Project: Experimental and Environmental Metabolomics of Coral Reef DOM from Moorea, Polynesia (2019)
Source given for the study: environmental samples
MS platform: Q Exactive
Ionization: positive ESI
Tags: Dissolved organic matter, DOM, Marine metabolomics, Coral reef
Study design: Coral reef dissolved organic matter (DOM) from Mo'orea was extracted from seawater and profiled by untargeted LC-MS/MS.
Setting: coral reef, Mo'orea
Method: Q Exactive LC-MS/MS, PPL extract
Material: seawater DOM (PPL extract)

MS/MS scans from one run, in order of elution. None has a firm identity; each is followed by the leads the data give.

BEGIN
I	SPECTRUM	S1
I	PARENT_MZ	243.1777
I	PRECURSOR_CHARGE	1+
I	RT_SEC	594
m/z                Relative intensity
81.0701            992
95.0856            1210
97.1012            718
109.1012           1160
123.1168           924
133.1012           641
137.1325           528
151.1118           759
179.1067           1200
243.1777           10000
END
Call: C14H27OS+; most likely C14H26OS as [M+H]+. No structure assigned. Confidence 0.76.
Annotated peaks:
  81.0701: C6H9+
  95.0856: C7H11+
  97.1012: C7H13+
  109.1012: C8H13+
  123.1168: C9H15+
  133.1012: C10H13+
  137.1325: C10H17+
  151.1118: C10H15O+
  243.1777: precursor

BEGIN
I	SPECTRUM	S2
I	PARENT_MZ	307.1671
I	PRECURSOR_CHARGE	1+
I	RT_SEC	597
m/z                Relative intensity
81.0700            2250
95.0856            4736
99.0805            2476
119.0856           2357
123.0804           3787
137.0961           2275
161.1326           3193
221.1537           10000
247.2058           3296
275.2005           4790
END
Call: Best ion formula, uncertain: C16H28KO3+. Another ion of the same compound would help confirm this. Confidence 0.88.
Annotated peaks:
  81.0700: C6H9+
  95.0856: C7H11+
  99.0805: C6H11O+
  119.0856: C9H11+
  123.0804: C8H11O+
  137.0961: C9H13O+
  161.1326: C12H17+
  221.1537: C14H21O2+

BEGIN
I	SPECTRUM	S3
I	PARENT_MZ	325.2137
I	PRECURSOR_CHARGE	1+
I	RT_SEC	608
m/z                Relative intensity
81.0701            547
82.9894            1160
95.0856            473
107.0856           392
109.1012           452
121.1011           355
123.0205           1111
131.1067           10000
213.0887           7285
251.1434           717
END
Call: Best ion formula, uncertain: C15H34O5P+. Confidence 0.78.
Annotated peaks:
  81.0701: C6H9+
  82.9894: H4O3P+
  95.0856: C7H11+
  109.1012: C8H13+
  123.0205: C3H8O3P+
  131.1067: C7H15O2+
  213.0887: C7H18O5P+

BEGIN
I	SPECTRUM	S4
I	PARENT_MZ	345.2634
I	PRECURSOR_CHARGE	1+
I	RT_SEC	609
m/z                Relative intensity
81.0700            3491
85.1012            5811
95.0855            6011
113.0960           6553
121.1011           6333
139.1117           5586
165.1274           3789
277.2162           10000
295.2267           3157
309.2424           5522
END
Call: Tentatively the lipid FA 18:1;O3 methyl ester (C19H36O5, [M+H]+). Confidence 0.54.
Annotated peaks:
  81.0700: C6H9+
  85.1012: C6H13+
  95.0855: C7H11+
  113.0960: C7H13O+
  121.1011: C9H13+
  139.1117: C9H15O+
  165.1274: C11H17O+
  277.2162: C18H29O2+
  295.2267: C18H31O3+
  309.2424: C19H33O3+

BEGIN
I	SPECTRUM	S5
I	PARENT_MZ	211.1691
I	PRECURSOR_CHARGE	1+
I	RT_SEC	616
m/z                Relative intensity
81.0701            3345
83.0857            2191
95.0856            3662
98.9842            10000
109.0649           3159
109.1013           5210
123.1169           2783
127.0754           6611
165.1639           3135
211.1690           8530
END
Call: C13H23O2+; most likely C13H22O2 as [M+H]+. No structure assigned. Confidence 0.96.
Annotated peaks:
  81.0701: C6H9+
  83.0857: C6H11+
  95.0856: C7H11+
  109.0649: C7H9O+
  109.1013: C8H13+
  123.1169: C9H15+
  127.0754: C7H11O2+
  165.1639: C12H21+
  211.1690: precursor

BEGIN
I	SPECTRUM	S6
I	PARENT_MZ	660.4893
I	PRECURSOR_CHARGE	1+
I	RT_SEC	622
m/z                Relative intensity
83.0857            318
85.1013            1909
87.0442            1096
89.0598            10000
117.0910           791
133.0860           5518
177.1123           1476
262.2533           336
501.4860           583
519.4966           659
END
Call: [M+NH4]+ of C32H66O12; a weak lead is CCCCCCCCCCOCCOCCOCCOCCOCCOCCOCCOCCOCCOCCOCCO or something close to it. Likely class: Organooxygen compounds. Confidence 0.58.
Annotated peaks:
  85.1013: C6H13+
  87.0442: C4H7O2+
  89.0598: C4H9O2+
  117.0910: C6H13O2+
  133.0860: C6H13O3+
  177.1123: C8H17O4+
Chance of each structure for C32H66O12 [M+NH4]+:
  0.58 CCCCCCCCCCOCCOCCOCCOCCOCCOCCOCCOCCOCCOCCOCCO
  0.42 not listed

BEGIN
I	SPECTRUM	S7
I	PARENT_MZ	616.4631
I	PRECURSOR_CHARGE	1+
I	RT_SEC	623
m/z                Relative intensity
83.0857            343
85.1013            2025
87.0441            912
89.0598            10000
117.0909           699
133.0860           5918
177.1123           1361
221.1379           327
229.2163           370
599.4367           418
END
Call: [M+NH4]+ of C30H62O11; a weak lead is CCCCCCCCCCOCCOCCOCCOCCOCCOCCOCCOCCOCCOCCO or something close to it. Likely class: Organooxygen compounds. Confidence 0.51.
Annotated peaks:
  85.1013: C6H13+
  87.0441: C4H7O2+
  89.0598: C4H9O2+
  117.0909: C6H13O2+
  133.0860: C6H13O3+
  177.1123: C8H17O4+
  599.4367: C30H63O11+
Chance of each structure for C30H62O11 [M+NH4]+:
  0.35 CCCCCCCCCCOCCOCCOCCOCCOCCOCCOCCOCCOCCOCCO
  0.65 not listed

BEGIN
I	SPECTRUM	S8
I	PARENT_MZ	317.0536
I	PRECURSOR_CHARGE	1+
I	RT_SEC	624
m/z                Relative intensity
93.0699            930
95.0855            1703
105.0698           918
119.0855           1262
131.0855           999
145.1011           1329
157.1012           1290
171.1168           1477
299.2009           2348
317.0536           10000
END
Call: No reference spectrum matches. No confident formula. Low-mass fragments fit 105.0698 C8H9+, 95.0855 C7H11+, 93.0699 C7H9+.

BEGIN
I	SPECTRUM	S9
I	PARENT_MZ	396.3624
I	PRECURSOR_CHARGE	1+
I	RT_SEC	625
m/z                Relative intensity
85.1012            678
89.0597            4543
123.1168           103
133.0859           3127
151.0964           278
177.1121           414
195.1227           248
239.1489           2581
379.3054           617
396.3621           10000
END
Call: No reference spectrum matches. No confident formula. Low-mass fragments fit 151.0964 C6H15O4+, 133.0859 C6H13O3+, 89.0597 C4H9O2+, 85.1012 C6H13+. Often a marker: 133.0859 (polyethylene glycol unit), 89.0597 (polyethylene glycol unit); isomers are possible.

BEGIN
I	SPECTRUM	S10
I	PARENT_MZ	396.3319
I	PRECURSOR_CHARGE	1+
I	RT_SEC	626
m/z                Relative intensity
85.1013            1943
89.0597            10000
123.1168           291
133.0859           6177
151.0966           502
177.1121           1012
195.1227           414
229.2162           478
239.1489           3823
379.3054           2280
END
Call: [M+NH4]+ of C20H42O6; a weak lead is 2-[2-[2-[2-(2-decoxyethoxy)ethoxy]ethoxy]ethoxy]ethanol, CCCCCCCCCCOCCOCCOCCOCCOCCO or something close to it. Likely class: Organooxygen compounds. Confidence 0.51.
Annotated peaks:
  85.1013: C6H13+
  89.0597: C4H9O2+
  133.0859: C6H13O3+
  151.0966: C6H15O4+
  177.1121: C8H17O4+
  195.1227: C8H19O5+
  239.1489: C10H23O6+
  379.3054: C20H43O6+
Chance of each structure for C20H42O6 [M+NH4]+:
  0.51 2-[2-[2-[2-(2-decoxyethoxy)ethoxy]ethoxy]ethoxy]ethanol, CCCCCCCCCCOCCOCCOCCOCCOCCO
  0.06 CCCCC(C)CCCCOCCOCCOCCOCCOCCO
  0.05 CCCCCCC(C)CCOCCOCCOCCOCCOCCO
  0.04 CC(C)CCCCCCCOCCOCCOCCOCCOCCO
  0.04 CCCCCC(C)CCCOCCOCCOCCOCCOCCO
  0.30 not listed

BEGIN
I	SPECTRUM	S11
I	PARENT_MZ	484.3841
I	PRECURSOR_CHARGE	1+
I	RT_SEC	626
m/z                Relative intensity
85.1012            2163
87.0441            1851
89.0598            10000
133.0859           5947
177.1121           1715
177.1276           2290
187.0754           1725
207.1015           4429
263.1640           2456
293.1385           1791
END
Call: [M+NH4]+ of C24H50O8; a weak lead is CCCCCCCCCCOCCOCCOCCOCCOCCOCCOCCO or something close to it. Likely class: Organooxygen compounds. Confidence 0.58.
Annotated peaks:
  85.1012: C6H13+
  87.0441: C4H7O2+
  89.0598: C4H9O2+
  133.0859: C6H13O3+
  177.1121: C8H17O4+
  177.1276: C12H17O+
  207.1015: C12H15O3+
  263.1640: C16H23O3+
Chance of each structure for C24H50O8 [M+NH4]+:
  0.58 CCCCCCCCCCOCCOCCOCCOCCOCCOCCOCCO
  0.42 not listed

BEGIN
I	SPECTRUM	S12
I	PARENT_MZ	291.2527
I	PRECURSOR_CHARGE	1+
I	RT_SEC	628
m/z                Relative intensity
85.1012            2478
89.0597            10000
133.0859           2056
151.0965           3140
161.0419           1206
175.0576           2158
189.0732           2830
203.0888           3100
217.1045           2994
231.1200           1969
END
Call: [M+H]+ of C16H34O4; a weak lead is 2-[2-(2-decoxyethoxy)ethoxy]ethanol, CCCCCCCCCCOCCOCCOCCO or something close to it. Likely class: Organooxygen compounds. Confidence 0.53.
Annotated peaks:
  85.1012: C6H13+
  151.0965: C6H15O4+
Chance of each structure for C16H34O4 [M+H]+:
  0.53 2-[2-(2-decoxyethoxy)ethoxy]ethanol, CCCCCCCCCCOCCOCCOCCO
  0.07 2-[2-[2-(8-methylnonoxy)ethoxy]ethoxy]ethanol, CC(C)CCCCCCCOCCOCCOCCO
  0.03 2-[2-[2-(3-methylnonoxy)ethoxy]ethoxy]ethanol, CCCCCCC(C)CCOCCOCCOCCO
  0.03 2-[2-[2-(7-methylnonoxy)ethoxy]ethoxy]ethanol, CCC(C)CCCCCCOCCOCCOCCO
  0.34 not listed

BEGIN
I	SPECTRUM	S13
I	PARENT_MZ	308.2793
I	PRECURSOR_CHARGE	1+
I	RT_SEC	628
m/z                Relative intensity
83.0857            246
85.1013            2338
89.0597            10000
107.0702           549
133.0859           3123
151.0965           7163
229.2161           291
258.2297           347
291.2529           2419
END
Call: [M+NH4]+ of C16H34O4; a weak lead is 2-[2-(2-decoxyethoxy)ethoxy]ethanol, CCCCCCCCCCOCCOCCOCCO or something close to it. Likely class: Organooxygen compounds. Confidence 0.56.
Annotated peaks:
  85.1013: C6H13+
  107.0702: C4H11O3+
  151.0965: C6H15O4+
  291.2529: C16H35O4+
Chance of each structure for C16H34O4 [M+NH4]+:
  0.56 2-[2-(2-decoxyethoxy)ethoxy]ethanol, CCCCCCCCCCOCCOCCOCCO
  0.11 2-[2-[2-(8-methylnonoxy)ethoxy]ethoxy]ethanol, CC(C)CCCCCCCOCCOCCOCCO
  0.33 not listed

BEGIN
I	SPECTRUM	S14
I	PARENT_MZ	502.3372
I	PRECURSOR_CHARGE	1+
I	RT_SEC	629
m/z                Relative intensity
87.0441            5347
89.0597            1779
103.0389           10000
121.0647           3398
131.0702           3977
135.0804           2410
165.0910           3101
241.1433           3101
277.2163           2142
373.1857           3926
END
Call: Tentatively CC(C)(C)CC(C)(C)c1ccc(OCCOCCOCCOCCOCCOCC(=O)O)cc1 (C26H44O8, [M+NH4]+). Confidence 0.59.
Annotated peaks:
  87.0441: C4H7O2+
  89.0597: C4H9O2+
  103.0389: C4H7O3+
  121.0647: C8H9O+
  131.0702: C6H11O3+
  135.0804: C9H11O+
  165.0910: C10H13O2+
  241.1433: C13H21O4+
  277.2163: C18H29O2+
  373.1857: C18H29O8+
Chance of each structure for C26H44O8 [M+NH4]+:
  0.59 CC(C)(C)CC(C)(C)c1ccc(OCCOCCOCCOCCOCCOCC(=O)O)cc1
  0.12 CCCCCCCCc1ccc(OCCOCCOCCOCCOCCOCC(=O)O)cc1
  0.03 CCCCCC(C)(C)c1ccc(OCCOCCOCCOCCOCCOCC(=O)O)cc1
  0.26 not listed

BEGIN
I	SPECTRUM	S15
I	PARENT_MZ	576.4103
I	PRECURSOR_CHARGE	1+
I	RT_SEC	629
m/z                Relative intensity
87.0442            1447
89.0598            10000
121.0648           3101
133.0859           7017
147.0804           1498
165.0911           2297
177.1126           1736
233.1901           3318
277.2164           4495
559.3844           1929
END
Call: Tentatively Anapoe-X-114, CC(C)(C)CC(C)(C)c1ccc(OCCOCCOCCOCCOCCOCCOCCOCCO)cc1 (C30H54O9, [M+NH4]+). Confidence 0.52.
Annotated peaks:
  87.0442: C4H7O2+
  89.0598: C4H9O2+
  121.0648: C8H9O+
  133.0859: C6H13O3+
  147.0804: C10H11O+
  165.0911: C10H13O2+
  177.1126: C8H17O4+
  233.1901: C16H25O+
  277.2164: C18H29O2+
  559.3844: C30H55O9+
Chance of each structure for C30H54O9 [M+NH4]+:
  0.52 Anapoe-X-114, CC(C)(C)CC(C)(C)c1ccc(OCCOCCOCCOCCOCCOCCOCCOCCO)cc1
  0.11 CCCCCCCCc1ccc(OCCOCCOCCOCCOCCOCCOCCOCCO)cc1
  0.37 not listed
